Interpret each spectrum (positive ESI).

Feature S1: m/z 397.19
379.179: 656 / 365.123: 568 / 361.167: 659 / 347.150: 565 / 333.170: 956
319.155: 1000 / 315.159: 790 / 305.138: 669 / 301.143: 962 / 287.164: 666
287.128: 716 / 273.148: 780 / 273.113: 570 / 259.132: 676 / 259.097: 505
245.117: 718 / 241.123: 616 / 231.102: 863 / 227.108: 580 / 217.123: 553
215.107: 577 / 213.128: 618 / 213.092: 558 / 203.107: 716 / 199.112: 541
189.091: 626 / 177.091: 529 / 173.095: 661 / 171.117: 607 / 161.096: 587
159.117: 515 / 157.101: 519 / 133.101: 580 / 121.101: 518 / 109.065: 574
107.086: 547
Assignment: Reads as calcium adduct ion (CaC16H36NO5Cl+). (p = 0.66). Eluted at 6.7 min.

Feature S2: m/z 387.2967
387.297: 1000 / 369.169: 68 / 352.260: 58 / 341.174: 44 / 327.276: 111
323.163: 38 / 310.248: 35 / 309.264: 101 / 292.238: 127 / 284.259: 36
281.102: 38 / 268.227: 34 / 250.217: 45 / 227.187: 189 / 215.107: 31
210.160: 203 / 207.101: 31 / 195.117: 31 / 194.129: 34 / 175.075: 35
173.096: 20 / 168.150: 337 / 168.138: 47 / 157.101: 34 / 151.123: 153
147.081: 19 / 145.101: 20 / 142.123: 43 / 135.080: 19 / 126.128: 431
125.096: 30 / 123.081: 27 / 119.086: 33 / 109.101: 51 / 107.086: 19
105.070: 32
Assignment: Low-mass fragments fit 168.150 C9H18N3+, 168.138 C10H18NO+, 151.123 C9H15N2+, 142.123 C8H16NO+, 126.128 C8H16N+, 125.096 C8H13O+, 123.081 C8H11O+, 119.086 C9H11+, 109.101 C8H13+, 105.070 C8H9+. Eluted at 6.7 min.

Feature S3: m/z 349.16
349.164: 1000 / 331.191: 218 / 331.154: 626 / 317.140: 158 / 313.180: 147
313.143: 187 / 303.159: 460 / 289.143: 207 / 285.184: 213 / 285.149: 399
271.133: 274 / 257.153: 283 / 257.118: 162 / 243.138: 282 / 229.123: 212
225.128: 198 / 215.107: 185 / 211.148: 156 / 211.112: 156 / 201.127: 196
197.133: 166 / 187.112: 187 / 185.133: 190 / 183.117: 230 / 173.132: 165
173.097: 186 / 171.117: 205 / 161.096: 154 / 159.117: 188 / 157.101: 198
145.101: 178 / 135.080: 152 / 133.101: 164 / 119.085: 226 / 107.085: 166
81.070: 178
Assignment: Reads as calcium adduct ion (CaC14H31NO4S+). (p = 0.56). Eluted at 6.8 min.

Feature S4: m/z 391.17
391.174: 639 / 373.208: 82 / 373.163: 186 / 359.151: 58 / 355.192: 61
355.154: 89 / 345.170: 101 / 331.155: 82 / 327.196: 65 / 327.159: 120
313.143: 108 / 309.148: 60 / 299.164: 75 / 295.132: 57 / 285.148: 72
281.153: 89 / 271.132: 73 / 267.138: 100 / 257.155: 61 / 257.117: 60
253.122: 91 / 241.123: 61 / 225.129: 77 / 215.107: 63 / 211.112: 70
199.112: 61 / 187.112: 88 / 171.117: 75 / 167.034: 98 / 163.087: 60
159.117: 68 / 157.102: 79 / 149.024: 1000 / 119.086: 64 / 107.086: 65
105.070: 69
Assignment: Low-mass fragments fit 171.117 C13H15+, 159.117 C12H15+, 119.086 C9H11+, 107.086 C8H11+, 105.070 C8H9+. Eluted at 6.9 min.

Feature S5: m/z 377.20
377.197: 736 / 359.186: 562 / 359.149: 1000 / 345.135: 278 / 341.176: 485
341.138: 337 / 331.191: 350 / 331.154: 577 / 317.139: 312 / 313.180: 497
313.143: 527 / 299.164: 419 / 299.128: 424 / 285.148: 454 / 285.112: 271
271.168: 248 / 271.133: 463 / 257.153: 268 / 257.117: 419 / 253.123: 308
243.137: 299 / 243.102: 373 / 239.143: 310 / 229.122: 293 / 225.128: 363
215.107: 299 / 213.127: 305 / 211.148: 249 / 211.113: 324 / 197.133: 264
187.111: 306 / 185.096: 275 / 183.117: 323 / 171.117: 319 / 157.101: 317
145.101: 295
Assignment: Reads as calcium adduct ion (CaC17H36NO3Cl+). (p = 0.52). Eluted at 6.9 min.

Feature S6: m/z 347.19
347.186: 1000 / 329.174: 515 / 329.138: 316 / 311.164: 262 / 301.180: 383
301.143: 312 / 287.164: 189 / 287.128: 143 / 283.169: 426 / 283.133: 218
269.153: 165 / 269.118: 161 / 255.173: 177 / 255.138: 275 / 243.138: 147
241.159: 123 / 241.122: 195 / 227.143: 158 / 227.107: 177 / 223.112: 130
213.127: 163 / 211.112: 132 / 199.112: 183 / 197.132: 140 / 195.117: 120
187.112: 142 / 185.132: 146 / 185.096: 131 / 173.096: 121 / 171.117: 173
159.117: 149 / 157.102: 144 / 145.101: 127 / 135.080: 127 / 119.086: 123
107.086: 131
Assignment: Reads as calcium adduct ion (CaC16H34NO2Cl+). (p = 0.62). Eluted at 6.9 min.

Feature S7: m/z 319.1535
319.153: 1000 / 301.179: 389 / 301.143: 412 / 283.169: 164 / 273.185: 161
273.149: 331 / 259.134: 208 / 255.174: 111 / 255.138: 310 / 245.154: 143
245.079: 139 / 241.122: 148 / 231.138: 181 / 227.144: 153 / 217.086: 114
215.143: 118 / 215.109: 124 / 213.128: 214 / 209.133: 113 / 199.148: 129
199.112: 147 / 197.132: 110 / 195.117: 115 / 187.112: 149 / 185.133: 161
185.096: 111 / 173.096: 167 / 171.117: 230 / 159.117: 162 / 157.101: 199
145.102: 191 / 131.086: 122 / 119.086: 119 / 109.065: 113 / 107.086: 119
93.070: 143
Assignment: Low-mass fragments fit 171.117 C13H15+, 159.117 C12H15+, 131.086 C10H11+, 119.086 C9H11+, 109.065 C7H9O+, 107.086 C8H11+, 93.070 C7H9+. Eluted at 6.9 min.

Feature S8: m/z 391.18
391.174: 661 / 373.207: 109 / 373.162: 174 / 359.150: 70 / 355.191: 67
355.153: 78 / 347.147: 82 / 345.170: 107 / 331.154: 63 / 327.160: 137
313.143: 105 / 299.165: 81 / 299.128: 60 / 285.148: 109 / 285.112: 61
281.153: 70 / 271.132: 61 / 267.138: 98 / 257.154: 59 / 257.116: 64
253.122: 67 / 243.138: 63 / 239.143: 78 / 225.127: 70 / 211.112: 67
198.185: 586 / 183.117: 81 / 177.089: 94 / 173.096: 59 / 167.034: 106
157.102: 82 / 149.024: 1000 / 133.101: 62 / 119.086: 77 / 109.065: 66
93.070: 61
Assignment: Reads as calcium adduct ion (CaC17H34NO4Cl+). (p = 0.56). Eluted at 6.9 min.

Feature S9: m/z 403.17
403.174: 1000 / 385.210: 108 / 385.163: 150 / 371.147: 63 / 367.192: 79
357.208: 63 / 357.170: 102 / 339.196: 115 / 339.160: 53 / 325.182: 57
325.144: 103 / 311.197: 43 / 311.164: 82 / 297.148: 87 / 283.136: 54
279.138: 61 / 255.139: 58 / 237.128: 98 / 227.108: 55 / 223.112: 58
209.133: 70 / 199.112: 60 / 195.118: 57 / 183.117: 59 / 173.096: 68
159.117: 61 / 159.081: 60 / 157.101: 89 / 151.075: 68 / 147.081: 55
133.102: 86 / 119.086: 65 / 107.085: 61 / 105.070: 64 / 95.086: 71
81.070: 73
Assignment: Low-mass fragments fit 159.117 C12H15+, 133.102 C10H13+, 119.086 C9H11+, 107.085 C8H11+, 105.070 C8H9+, 95.086 C7H11+, 81.070 C6H9+. Eluted at 7.0 min.

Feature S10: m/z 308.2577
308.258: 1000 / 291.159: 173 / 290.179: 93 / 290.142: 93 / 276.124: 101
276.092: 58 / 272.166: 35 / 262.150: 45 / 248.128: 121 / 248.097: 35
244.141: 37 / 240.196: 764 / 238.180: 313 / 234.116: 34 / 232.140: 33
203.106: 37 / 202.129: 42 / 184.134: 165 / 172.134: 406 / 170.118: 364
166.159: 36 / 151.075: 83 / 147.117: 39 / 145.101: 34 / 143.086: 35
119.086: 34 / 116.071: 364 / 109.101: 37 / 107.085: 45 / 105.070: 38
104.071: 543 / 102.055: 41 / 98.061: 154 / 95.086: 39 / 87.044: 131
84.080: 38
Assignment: Low-mass fragments fit 172.134 C9H18NO2+, 170.118 C9H16NO2+, 147.117 C11H15+, 116.071 C5H10NO2+, 107.085 C8H11+, 105.070 C8H9+, 104.071 C4H10NO2+, 102.055 C4H8NO2+, 98.061 C5H8NO+, 95.086 C7H11+, 87.044 C4H7O2+. Eluted at 7.0 min.

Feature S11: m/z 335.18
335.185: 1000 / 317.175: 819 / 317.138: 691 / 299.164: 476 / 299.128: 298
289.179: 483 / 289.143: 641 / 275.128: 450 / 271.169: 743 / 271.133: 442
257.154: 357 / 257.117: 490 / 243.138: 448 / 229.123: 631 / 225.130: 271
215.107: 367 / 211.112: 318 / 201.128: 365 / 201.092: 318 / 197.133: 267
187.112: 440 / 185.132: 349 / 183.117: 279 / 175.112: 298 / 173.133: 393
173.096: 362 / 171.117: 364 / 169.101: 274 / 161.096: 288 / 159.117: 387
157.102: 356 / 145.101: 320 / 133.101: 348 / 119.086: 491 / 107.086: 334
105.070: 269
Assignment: Reads as calcium adduct ion (CaC14H33NO3S+). (p = 0.58). Eluted at 7.0 min.

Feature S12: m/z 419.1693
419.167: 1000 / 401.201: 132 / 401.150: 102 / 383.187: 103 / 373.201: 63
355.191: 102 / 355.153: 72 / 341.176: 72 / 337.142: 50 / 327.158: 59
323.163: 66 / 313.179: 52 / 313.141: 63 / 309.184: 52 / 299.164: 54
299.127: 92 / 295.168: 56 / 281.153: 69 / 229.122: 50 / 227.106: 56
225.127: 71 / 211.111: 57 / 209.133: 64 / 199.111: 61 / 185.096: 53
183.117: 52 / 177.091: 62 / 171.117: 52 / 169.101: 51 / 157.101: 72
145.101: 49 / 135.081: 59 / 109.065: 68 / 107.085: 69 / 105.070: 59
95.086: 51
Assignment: Low-mass fragments fit 171.117 C13H15+, 169.101 C13H13+, 135.081 C9H11O+, 109.065 C7H9O+, 107.085 C8H11+, 105.070 C8H9+, 95.086 C7H11+. Eluted at 7.1 min.

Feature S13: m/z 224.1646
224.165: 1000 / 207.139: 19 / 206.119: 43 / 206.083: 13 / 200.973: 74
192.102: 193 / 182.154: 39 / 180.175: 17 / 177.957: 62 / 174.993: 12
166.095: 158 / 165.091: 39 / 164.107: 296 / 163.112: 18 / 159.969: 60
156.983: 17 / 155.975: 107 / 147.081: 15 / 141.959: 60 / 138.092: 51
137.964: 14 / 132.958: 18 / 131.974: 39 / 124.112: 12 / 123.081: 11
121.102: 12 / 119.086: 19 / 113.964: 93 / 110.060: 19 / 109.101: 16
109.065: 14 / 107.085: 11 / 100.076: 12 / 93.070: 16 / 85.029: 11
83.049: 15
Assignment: Low-mass fragments fit 165.091 C10H13O2+, 164.107 C10H14NO+, 163.112 C11H15O+, 138.092 C8H12NO+, 119.086 C9H11+, 110.060 C6H8NO+, 109.101 C8H13+, 93.070 C7H9+, 83.049 C5H7O+. Eluted at 7.1 min.

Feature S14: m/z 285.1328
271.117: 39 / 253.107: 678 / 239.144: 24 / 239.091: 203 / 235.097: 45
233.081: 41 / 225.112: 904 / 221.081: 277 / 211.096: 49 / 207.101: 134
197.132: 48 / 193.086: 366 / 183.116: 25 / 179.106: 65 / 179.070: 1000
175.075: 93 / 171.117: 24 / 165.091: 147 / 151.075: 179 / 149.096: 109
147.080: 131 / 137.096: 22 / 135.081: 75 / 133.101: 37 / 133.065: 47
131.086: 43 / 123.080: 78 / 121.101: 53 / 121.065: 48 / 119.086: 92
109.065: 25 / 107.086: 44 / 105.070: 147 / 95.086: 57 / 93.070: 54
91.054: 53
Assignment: Low-mass fragments fit 149.096 C10H13O+, 147.080 C10H11O+, 135.081 C9H11O+, 123.080 C8H11O+, 121.101 C9H13+, 119.086 C9H11+, 105.070 C8H9+, 95.086 C7H11+, 93.070 C7H9+, 91.054 C7H7+. Eluted at 7.2 min.

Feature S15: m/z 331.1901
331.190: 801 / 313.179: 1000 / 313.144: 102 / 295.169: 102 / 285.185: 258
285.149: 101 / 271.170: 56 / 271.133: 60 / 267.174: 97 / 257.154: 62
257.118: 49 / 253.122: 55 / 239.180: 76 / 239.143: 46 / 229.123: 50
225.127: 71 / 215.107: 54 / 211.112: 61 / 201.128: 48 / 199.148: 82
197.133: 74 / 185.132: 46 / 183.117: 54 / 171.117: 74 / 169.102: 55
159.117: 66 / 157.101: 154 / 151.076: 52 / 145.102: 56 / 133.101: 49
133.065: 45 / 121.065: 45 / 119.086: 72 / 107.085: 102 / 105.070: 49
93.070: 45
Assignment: Low-mass fragments fit 171.117 C13H15+, 169.102 C13H13+, 159.117 C12H15+, 151.076 C9H11O2+, 119.086 C9H11+, 107.085 C8H11+. Eluted at 7.2 min.

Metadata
Source given for the study: environmental samples
Acquired on: Q Exactive
Study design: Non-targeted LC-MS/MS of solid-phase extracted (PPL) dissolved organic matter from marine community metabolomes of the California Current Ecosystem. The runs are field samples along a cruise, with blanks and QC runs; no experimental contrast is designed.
Run details: extract: PPL solid-phase extraction, methanol elution; method: C18 reverse phase, positive ESI, Q Exactive; material: seawater dissolved organic matter
Data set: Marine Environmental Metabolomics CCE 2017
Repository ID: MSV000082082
